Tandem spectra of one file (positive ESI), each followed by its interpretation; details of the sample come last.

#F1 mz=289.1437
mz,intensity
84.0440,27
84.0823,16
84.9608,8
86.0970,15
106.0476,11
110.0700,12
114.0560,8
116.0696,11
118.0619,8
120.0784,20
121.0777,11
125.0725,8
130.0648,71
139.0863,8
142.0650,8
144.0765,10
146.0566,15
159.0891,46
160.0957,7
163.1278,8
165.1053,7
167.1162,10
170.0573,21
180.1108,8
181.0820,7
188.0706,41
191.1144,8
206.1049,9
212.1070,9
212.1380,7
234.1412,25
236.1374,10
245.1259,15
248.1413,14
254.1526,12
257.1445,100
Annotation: By mass alone: 142.0650 C10H8N+, 116.0696 C5H10NO2+, 114.0560 C5H8NO2+, 86.0970 C5H12N+. Commonly read as 86.0970 (leucine or isoleucine immonium), though other structures fit. Eluted at 123 s.

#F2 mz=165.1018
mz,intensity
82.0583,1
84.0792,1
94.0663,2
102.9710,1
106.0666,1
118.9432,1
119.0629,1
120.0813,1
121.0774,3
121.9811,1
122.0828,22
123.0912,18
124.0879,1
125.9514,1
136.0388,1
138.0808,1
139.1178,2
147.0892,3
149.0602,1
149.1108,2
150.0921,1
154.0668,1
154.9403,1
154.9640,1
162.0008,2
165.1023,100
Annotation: Ion C9H13N2O+, likely [M+H]+ of C9H12N2O; structure open. Likely class: Diazines. A better scan would help confirm this. Confidence 0.90. Eluted at 123 s.
Peak assignments: 84.0792: C5H10N+; 94.0663: C6H8N+; 120.0813: C8H10N+; 123.0912: C7H11N2+; 165.1023: C9H13N2O+ precursor

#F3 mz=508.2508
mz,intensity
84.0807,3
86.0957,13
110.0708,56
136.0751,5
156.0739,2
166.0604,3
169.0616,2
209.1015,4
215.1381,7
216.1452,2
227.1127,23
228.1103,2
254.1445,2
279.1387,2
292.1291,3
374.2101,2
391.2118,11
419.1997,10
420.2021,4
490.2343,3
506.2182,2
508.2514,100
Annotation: Best ion formula, uncertain: C22H34N7O7+. Confidence 0.67. Eluted at 124 s.
Peak assignments: 84.0807: C5H10N+; 86.0957: C5H12N+; 110.0708: C5H8N3+; 136.0751: C8H10NO+; 166.0604: C7H8N3O2+; 215.1381: C10H19N2O3+; 292.1291: C14H18N3O4+; 419.1997: C19H27N6O5+; 508.2514: C22H34N7O7+ precursor

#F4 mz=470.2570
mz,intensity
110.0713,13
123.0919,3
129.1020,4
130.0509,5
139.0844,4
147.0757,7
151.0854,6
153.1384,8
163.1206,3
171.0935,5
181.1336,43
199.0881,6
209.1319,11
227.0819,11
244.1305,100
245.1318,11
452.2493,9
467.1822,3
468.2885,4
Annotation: Best ion formula, uncertain: C21H36N5O7+. Another ion of the same compound would help confirm this. Confidence 0.58. Eluted at 127 s.
Peak assignments: 110.0713: C5H8N3+; 129.1020: C6H13N2O+; 130.0509: C5H8NO3+; 147.0757: C5H11N2O3+; 151.0854: C8H11N2O+; 153.1384: C9H17N2+; 181.1336: C10H17N2O+; 199.0881: C12H11N2O+; 209.1319: C16H17+; 227.0819: C13H11N2O2+; 452.2493: C21H34N5O6+

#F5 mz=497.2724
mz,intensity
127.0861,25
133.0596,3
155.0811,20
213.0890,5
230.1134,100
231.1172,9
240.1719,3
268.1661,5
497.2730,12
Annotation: [M+H]+ of C22H36N6O7; a weak lead is CCC(C)C(NC(=O)C1CCCN1C(=O)CN)C(=O)N1CCCC1C(=O)NC(CC(N)=O)C(=O)O or something close to it. Confidence 0.52. Eluted at 127 s.
Candidates for C22H36N6O7 [M+H]+, with the chance of each: 30% CCC(C)C(NC(=O)C1CCCN1C(=O)CN)C(=O)N1CCCC1C(=O)NC(CC(N)=O)C(=O)O; 10% CC(C)CC(NC(=O)C1CCCN1C(=O)CN)C(=O)N1CCCC1C(=O)NC(CC(N)=O)C(=O)O (in silico); 60% other
Peak assignments: 127.0861: C6H11N2O+; 155.0811: C7H11N2O2+; 230.1134: C9H16N3O4+; 497.2730: C22H37N6O7+ precursor

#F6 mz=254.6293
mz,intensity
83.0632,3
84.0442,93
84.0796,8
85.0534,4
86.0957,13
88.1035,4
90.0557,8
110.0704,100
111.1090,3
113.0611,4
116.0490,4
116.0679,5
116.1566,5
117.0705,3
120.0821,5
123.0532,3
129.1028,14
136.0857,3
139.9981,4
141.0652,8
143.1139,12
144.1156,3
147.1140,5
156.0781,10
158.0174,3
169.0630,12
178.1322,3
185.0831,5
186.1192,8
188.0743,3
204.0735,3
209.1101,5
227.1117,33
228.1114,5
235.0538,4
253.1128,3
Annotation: Not annotated. Eluted at 127 s.

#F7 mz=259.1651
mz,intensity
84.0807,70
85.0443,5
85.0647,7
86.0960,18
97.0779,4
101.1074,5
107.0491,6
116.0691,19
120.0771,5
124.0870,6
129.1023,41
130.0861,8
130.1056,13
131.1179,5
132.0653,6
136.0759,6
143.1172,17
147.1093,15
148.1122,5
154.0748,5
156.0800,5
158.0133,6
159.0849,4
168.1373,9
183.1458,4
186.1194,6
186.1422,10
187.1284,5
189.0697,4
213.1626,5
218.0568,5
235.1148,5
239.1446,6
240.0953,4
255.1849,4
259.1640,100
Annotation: Best ion formula, uncertain: C12H23N2O4+. Likely class: Carboxylic acids and derivatives. Confidence 0.66. Eluted at 128 s.
Candidates for C12H22N2O4 [M+H]+, with the chance of each: 38% N6-Cyclopentyloxycarbon-yl-lysine (Cyc), NC(CCCCNC(=O)OC1CCCC1)C(=O)O; 62% other
Peak assignments: 84.0807: C5H10N+; 85.0647: C5H9O+; 86.0960: C5H12N+; 101.1074: C5H13N2+; 107.0491: C7H7O+; 116.0691: C5H10NO2+; 129.1023: C6H13N2O+; 130.0861: C6H12NO2+; 131.1179: C6H15N2O+; 132.0653: C5H10NO3+; 136.0759: C8H10NO+; 143.1172: C7H15N2O+; 156.0800: C11H10N+; 168.1373: C10H18NO+; 259.1640: C12H23N2O4+ precursor

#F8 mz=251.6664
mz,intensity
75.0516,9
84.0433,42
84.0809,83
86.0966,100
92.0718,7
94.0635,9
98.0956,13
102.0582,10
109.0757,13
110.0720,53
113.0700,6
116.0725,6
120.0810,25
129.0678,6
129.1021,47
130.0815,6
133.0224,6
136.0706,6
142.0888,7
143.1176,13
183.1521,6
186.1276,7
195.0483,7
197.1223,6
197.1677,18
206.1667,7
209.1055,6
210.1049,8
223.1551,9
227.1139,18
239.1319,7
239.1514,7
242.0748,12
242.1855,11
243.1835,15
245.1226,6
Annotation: Unknown. Eluted at 128 s.

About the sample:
Organism listed for the study: Escherichia coli
MS platform: maXis 4G
Extract: solid-phase extraction, methanol eluate
Medium: tryptic soy broth
Material: culture supernatant
Title: AMG Bloom Attack
